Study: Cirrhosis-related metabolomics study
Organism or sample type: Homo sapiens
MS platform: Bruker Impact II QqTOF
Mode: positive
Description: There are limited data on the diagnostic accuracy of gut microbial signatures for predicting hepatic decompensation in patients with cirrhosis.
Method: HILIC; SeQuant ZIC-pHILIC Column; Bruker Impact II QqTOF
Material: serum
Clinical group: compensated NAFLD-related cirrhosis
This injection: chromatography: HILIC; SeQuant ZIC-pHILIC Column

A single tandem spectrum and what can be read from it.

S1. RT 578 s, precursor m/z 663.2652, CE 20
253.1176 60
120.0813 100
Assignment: Reads as multiply charged ion. This ion alone may not settle the call.
